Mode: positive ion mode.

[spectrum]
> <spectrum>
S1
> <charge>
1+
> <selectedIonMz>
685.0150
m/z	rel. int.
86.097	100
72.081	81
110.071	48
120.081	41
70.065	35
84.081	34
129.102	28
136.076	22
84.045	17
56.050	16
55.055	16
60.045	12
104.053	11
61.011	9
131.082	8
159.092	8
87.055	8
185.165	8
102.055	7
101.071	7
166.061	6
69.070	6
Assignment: By mass alone: 159.092 C10H11N2+, 136.076 C8H10NO+, 131.082 C5H11N2O2+, 129.102 C6H13N2O+, 120.081 C8H10N+, 110.071 C5H8N3+, 102.055 C4H8NO2+, 101.071 C4H9N2O+, 87.055 C3H7N2O+, 86.097 C5H12N+, 84.081 C5H10N+, 84.045 C4H6NO+, 72.081 C4H10N+, 70.065 C4H8N+, 69.070 C5H9+, 60.045 C2H6NO+, 56.050 C3H6N+, 55.055 C4H7+. RT 4.6 min.

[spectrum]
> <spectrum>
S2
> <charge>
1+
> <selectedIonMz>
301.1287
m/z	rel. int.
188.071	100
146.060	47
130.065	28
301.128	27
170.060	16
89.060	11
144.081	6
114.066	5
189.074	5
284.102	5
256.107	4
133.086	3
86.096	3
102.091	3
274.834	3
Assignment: Candidate ion formulas, none certain: C15H17N4O3+ (score 0.83, explains 77%). If right, neutral C15H16N4O3, [M+H]+. Under C15H17N4O3+: fragment formulas: 188.071 C11H10NO2+, 170.060 C11H8NO+, 146.060 C9H8NO+, 144.081 C10H10N+, 130.065 C9H8N+, 114.066 C4H8N3O+. RT 2.3 min.

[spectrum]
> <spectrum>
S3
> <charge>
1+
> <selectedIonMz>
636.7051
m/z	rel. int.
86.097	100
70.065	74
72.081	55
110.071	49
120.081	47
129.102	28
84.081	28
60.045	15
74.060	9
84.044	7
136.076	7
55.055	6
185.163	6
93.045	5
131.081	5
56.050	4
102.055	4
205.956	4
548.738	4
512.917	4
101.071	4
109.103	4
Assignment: By mass alone: 136.076 C8H10NO+, 131.081 C5H11N2O2+, 129.102 C6H13N2O+, 120.081 C8H10N+, 110.071 C5H8N3+, 93.045 C5H5N2+, 86.097 C5H12N+, 84.081 C5H10N+, 84.044 C4H6NO+, 74.060 C3H8NO+, 72.081 C4H10N+, 70.065 C4H8N+, 60.045 C2H6NO+, 55.055 C4H7+. RT 4.5 min.

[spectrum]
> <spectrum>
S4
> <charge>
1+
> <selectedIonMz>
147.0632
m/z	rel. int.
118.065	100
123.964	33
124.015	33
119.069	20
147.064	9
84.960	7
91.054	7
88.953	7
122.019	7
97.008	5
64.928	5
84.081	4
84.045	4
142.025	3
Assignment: Unassigned. RT 3.0 min.

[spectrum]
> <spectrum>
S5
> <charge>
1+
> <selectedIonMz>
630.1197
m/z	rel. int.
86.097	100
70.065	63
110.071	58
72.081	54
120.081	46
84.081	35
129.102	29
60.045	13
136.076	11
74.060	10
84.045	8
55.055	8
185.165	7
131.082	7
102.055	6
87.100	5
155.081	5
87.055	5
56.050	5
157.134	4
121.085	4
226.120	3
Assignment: By mass alone: 136.076 C8H10NO+, 131.082 C5H11N2O2+, 129.102 C6H13N2O+, 120.081 C8H10N+, 110.071 C5H8N3+, 102.055 C4H8NO2+, 86.097 C5H12N+, 84.081 C5H10N+, 84.045 C4H6NO+, 74.060 C3H8NO+, 72.081 C4H10N+, 70.065 C4H8N+, 60.045 C2H6NO+, 55.055 C4H7+. RT 4.3 min.

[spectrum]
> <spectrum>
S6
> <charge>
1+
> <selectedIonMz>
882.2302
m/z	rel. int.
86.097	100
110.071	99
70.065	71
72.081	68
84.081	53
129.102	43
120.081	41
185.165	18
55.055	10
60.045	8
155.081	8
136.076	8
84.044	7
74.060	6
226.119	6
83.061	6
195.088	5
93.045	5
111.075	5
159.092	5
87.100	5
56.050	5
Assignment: By mass alone: 159.092 C10H11N2+, 155.081 C7H11N2O2+, 136.076 C8H10NO+, 129.102 C6H13N2O+, 120.081 C8H10N+, 110.071 C5H8N3+, 93.045 C5H5N2+, 86.097 C5H12N+, 84.081 C5H10N+, 84.044 C4H6NO+, 83.061 C4H7N2+, 74.060 C3H8NO+, 72.081 C4H10N+, 70.065 C4H8N+, 60.045 C2H6NO+, 55.055 C4H7+. RT 4.4 min.

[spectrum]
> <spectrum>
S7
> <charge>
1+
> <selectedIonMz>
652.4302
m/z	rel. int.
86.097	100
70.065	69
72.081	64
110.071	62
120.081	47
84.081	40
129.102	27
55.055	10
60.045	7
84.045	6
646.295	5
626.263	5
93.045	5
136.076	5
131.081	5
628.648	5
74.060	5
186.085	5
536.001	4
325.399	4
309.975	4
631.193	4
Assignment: By mass alone: 136.076 C8H10NO+, 129.102 C6H13N2O+, 120.081 C8H10N+, 110.071 C5H8N3+, 93.045 C5H5N2+, 86.097 C5H12N+, 84.081 C5H10N+, 84.045 C4H6NO+, 72.081 C4H10N+, 70.065 C4H8N+, 60.045 C2H6NO+, 55.055 C4H7+. RT 4.5 min.

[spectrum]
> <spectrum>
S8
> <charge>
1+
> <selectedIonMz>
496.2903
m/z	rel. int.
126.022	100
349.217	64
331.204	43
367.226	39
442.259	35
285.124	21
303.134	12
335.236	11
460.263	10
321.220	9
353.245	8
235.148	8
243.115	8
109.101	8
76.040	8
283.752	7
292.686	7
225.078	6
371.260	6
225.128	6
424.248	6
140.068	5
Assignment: Tentative composition C26H42NO8+. Another ion of the same compound would help confirm this. RT 3.9 min.

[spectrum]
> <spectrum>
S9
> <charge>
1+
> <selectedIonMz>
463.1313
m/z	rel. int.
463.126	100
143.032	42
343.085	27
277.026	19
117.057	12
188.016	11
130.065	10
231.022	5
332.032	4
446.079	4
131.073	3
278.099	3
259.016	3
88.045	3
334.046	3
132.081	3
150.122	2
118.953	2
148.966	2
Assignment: By mass alone: 132.081 C9H10N+, 130.065 C9H8N+. RT 1.0 min.

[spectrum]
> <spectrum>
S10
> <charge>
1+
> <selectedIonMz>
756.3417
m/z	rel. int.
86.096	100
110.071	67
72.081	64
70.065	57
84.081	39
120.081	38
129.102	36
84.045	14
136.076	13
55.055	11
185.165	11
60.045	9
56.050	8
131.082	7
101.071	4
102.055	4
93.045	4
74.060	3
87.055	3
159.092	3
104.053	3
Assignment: By mass alone: 136.076 C8H10NO+, 131.082 C5H11N2O2+, 129.102 C6H13N2O+, 120.081 C8H10N+, 110.071 C5H8N3+, 86.096 C5H12N+, 84.081 C5H10N+, 84.045 C4H6NO+, 72.081 C4H10N+, 70.065 C4H8N+, 60.045 C2H6NO+, 56.050 C3H6N+, 55.055 C4H7+. RT 4.6 min.

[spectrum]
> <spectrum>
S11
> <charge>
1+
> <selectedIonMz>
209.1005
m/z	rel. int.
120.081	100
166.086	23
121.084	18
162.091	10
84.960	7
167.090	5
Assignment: [M+H]+ of C11H13NO3, probably N-acetylphenylalanine, CC(=O)NC(Cc1ccccc1)C(=O)O. Class: Carboxylic acids and derivatives. The selected precursor is its M+1 isotope peak. Confidence 0.84. RT 2.7 min.

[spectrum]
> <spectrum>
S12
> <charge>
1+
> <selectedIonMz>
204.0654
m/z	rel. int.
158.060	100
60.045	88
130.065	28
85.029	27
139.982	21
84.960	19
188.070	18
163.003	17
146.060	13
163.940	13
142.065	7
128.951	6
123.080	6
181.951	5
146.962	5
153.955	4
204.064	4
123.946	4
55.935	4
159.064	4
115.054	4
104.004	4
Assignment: Composition C11H10NO3+; not identified further. RT 2.4 min.

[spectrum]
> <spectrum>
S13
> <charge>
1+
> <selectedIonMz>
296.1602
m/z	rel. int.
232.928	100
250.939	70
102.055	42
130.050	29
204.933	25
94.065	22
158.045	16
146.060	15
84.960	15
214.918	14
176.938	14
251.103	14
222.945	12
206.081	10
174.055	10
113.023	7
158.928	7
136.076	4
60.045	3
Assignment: Reads as inorganic or metal-containing ion. Confidence 0.80. RT 3.1 min.

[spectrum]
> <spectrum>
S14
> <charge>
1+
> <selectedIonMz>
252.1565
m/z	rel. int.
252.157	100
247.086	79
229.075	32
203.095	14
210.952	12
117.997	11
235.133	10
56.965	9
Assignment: Composition C12H23NNaO3+; not identified further. Another ion of the same compound would help confirm this. Much of the strong signal is not assigned to this ion. RT 3.9 min.

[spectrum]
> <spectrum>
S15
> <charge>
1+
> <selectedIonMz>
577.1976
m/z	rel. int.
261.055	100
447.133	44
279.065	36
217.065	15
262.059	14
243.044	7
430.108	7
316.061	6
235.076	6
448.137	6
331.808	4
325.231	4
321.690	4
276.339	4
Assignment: Candidate ion formulas, none certain: C34H29N2O7+ (score 0.10, explains 80%). RT 1.0 min.
